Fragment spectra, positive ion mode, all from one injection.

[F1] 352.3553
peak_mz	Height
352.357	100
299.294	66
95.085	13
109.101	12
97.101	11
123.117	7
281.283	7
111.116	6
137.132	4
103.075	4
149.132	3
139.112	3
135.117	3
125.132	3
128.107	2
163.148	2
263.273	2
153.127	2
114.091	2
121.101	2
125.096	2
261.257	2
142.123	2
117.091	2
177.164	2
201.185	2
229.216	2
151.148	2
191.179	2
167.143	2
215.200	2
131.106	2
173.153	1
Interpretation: Best ion formula, uncertain: C23H46NO+. Retention time: 2724 s.

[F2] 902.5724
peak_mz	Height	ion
286.942	100
470.367	82
456.362	76	C33H46N+
455.351	76
469.391	72	C31H51NO2+•
817.539	69
709.059	21
884.734	13
647.435	11
717.734	7
815.697	7
885.897	7
842.819	7
818.568	6
843.984	5
639.595	5
844.811	5
661.634	4
599.430	4
700.625	4
791.633	4
782.748	4
603.425	3
859.041	3
740.818	3
659.554	3
563.360	3
871.815	3
706.791	3
797.850	3
383.342	3
840.693	3
876.055	3
868.074	3
792.685	2
587.393	2
Interpretation: Best ion formula, uncertain: C47H85NO13P+. This ion alone may not settle the call. Confidence 0.70. Retention time: 2729 s.

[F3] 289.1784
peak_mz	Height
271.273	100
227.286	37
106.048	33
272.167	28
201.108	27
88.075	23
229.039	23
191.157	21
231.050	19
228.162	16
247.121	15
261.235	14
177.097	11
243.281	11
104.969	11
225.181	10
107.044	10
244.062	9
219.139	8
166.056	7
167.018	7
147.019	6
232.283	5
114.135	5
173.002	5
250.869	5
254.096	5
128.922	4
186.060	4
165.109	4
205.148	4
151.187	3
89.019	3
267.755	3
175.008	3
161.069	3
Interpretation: Best ion formula, uncertain: C18H25O3+. This scan alone may not settle the call. Much of the strong signal is not assigned to this ion. Retention time: 2731 s.

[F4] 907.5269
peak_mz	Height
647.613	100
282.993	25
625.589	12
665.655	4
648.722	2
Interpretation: Probably PI 38:5, C47H81O13P, as [M+Na]+. This ion alone may not settle the call. Confidence 0.89. Retention time: 2733 s.

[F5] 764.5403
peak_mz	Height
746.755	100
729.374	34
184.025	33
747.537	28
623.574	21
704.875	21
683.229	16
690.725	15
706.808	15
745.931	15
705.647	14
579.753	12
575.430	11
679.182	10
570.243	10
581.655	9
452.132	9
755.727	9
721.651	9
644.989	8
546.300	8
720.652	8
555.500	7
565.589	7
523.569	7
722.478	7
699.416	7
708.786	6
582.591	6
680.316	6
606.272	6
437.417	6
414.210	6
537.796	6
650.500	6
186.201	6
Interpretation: Best ion formula, uncertain: C40H79NO10P+. Much of the strong signal is not assigned to this ion. Retention time: 2742 s.

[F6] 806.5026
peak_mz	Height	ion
806.508	100	precursor
370.174	25	C18H25N3NaO4+
588.341	17
152.007	6	C3H3N3NaO3+
219.174	5	C15H23O+
241.156	5	C15H22NaO+
589.343	3
371.177	2
184.073	1
Interpretation: Tentatively CC(C)Cc1cc(Cn2c(=O)n(Cc3cc(CC(C)C)c(O)c(C(C)(C)C)c3)c(=O)n(Cc3cc(CC(C)C)c(O)c(C(C)(C)C)c3)c2=O)cc(C(C)(C)C)c1O or a related isomer (C48H69N3O6, [M+Na]+). Confidence 0.51. Retention time: 2745 s.
Ranked candidates for C48H69N3O6 [M+Na]+: Irganox 3114, CC(C)(C)c1cc(Cn2c(=O)n(Cc3cc(C(C)(C)C)c(O)c(C(C)(C)C)c3)c(=O)n(Cc3cc(C(C)(C)C)c(O)c(C(C)(C)C)c3)c2=O)cc(C(C)(C)C)c1O: 0.30; CC(C)Cc1cc(Cn2c(=O)n(Cc3cc(CC(C)C)c(O)c(C(C)(C)C)c3)c(=O)n(Cc3cc(CC(C)C)c(O)c(C(C)(C)C)c3)c2=O)cc(C(C)(C)C)c1O: 0.03; none of these: 0.67

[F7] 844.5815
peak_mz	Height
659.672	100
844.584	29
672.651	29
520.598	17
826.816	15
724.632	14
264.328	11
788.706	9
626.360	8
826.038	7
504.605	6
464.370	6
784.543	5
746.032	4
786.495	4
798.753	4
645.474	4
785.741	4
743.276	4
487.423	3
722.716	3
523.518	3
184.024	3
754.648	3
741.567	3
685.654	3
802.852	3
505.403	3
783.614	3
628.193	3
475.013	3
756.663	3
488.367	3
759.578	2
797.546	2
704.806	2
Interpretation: Best ion formula, uncertain: C49H83NO8P+. This scan alone may not settle the call. Much of the strong signal is not assigned to this ion. Retention time: 2750 s.

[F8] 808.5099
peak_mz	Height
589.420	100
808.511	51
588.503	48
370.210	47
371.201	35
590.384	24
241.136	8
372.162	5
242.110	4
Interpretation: [M+Na]+ of C48H69N3O6; best candidate, uncertain: Irganox 3114, CC(C)(C)c1cc(Cn2c(=O)n(Cc3cc(C(C)(C)C)c(O)c(C(C)(C)C)c3)c(=O)n(Cc3cc(C(C)(C)C)c(O)c(C(C)(C)C)c3)c2=O)cc(C(C)(C)C)c1O. What was isolated is the M+2 isotope of that ion. Confidence 0.54. Retention time: 2751 s.

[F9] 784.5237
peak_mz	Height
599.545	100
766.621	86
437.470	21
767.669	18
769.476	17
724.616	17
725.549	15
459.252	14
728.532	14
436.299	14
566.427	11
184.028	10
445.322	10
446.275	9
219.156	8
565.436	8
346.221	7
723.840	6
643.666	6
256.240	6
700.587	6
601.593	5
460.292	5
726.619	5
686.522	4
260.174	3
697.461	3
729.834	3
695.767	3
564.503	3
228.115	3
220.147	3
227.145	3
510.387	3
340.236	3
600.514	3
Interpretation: Best ion formula, uncertain: C48H70N3O6+. This ion alone may not settle the call. Retention time: 2753 s.

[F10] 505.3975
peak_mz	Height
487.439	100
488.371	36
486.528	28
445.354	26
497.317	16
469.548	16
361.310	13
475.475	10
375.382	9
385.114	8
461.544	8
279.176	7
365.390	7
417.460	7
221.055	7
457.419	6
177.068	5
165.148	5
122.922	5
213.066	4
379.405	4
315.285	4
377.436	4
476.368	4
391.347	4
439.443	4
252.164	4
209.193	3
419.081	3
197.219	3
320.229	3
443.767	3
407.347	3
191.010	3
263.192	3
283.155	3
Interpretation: Best ion formula, uncertain: C30H53N2O4+. Retention time: 2755 s.

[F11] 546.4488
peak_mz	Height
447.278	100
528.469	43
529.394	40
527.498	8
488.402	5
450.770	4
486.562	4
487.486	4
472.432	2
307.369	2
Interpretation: Best ion formula, uncertain: C34H60NO4+. This scan alone may not settle the call. Much of the strong signal is not assigned to this ion. Retention time: 2760 s.

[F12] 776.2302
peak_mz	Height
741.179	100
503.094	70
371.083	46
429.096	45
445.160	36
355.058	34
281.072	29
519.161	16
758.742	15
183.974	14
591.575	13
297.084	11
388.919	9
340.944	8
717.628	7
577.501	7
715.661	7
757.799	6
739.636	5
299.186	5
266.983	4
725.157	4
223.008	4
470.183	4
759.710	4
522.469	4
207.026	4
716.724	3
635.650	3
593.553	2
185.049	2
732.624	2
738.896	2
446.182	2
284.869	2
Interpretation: Reads as siloxane background ion. This scan alone may not settle the call. Confidence 0.93. Retention time: 2769 s.

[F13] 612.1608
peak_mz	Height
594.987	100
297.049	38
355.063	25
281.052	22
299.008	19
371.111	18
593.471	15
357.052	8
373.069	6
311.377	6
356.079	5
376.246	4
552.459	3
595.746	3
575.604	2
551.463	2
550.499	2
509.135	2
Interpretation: Reads as siloxane background ion. This scan alone may not settle the call. Confidence 0.93. Retention time: 2778 s.

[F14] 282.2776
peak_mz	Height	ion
282.279	100	precursor
247.242	35	C18H31+ loss of H2O + NH3
265.253	32	C18H33O+ loss of NH3
97.101	13	C7H13+
135.117	12	C10H15+
149.133	10	C11H17+
114.091	10	C6H12NO+
111.117	9	C8H15+
128.107	8	C7H14NO+
95.085	8	C7H11+
109.101	7	C8H13+
163.148	7
121.101	7	C9H13+
142.123	6	C8H16NO+
100.075	6	C5H10NO+
156.138	5	C9H18NO+
177.164	5
170.154	5	C10H20NO+
125.096	5	C8H13O+
123.117	5	C9H15+
139.112	4	C9H15O+
111.080	4	C7H11O+
191.179	4
184.170	4	C11H22NO+ loss of C7H14
153.127	4	C10H17O+
198.185	4	C12H24NO+ loss of C6H12
226.217	4	C14H28NO+ loss of C4H8
151.148	3	C11H19+
125.132	3	C9H17+
137.132	3	C10H17+
97.065	3	C6H9O+
212.201	3	C13H26NO+ loss of C5H10
107.085	3	C8H11+
165.164	2	C12H21+
167.143	2	C11H19O+
181.159	2	C12H21O+
Interpretation: A weak lead: FA 18:1 amide, C18H35NO, [M+H]+. Confidence 0.61. Retention time: 2780 s.

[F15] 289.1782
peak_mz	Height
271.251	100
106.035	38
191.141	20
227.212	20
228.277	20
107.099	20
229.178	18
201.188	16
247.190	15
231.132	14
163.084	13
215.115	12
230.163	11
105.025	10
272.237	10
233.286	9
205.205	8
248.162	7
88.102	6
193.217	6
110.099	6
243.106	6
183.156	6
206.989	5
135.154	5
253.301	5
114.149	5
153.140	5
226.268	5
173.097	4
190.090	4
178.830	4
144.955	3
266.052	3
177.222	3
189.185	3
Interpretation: The ion is C18H25O3+. This scan alone may not settle the call. Much of the strong signal is not assigned to this ion. Retention time: 2790 s.

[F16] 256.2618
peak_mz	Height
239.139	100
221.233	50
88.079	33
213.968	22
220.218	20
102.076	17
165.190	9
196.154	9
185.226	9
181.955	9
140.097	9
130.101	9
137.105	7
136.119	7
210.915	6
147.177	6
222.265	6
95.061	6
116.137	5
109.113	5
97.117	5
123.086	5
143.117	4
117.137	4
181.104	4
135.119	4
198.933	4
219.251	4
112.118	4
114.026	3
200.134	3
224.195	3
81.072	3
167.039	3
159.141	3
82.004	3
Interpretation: Best ion formula, uncertain: C16H34NO+. This scan alone may not settle the call. Much of the strong signal is not assigned to this ion. Retention time: 2808 s.

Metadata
Species: Homo sapiens
MS platform: LTQ Orbitrap Velos
Time: 18 hours
Treatment: icMERS-CoV infection
Material: Calu-3 2B4 cells
Method: lipidomics, positive mode
Dataset: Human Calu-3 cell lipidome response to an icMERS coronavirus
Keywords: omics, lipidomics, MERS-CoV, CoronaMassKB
